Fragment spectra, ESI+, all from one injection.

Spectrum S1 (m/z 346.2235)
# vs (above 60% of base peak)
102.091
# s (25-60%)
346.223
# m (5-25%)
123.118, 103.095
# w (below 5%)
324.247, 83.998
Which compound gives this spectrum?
C17H32NO6+; most likely C17H31NO6 as [M+H]+. No structure assigned. A better scan would help confirm this. (p = 0.90). tR 1.2 min.
Structure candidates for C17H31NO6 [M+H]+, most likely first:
- 13% CC1(C)CC(OC(=O)CCC(=O)OCCO)CC(C)(C)N1CCO (in silico)
- 4% CC1(C)CC(OCCOC(=O)CCC(=O)O)CC(C)(C)N1CCO (in silico)
- 83% none of these
Assigned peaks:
- 102.091 C5H12NO+
- 346.223 precursor

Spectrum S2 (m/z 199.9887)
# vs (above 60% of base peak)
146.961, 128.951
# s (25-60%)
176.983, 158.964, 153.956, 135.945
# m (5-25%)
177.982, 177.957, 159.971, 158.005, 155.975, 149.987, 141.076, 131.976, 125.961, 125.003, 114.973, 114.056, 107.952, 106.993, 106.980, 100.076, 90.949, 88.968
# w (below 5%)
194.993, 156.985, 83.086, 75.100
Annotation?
Reads as inorganic or metal-containing ion. (p = 0.80). tR 1.3 min.

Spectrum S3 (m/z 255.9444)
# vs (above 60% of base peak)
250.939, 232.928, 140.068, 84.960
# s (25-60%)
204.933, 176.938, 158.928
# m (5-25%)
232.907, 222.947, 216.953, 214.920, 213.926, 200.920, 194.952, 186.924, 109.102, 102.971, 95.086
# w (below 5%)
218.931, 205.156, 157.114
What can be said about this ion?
Reads as inorganic or metal-containing ion. (p = 0.80). tR 1.3 min.

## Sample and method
Organism: Zea mays with Bacillus subtilis
MS platform: Q-Exactive
Study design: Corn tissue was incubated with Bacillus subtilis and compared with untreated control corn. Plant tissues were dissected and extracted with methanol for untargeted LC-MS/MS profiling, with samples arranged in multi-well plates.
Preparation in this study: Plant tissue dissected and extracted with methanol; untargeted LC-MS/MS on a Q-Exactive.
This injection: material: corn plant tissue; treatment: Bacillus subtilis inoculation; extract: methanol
Data set: Corn-Bacillus Interaction V
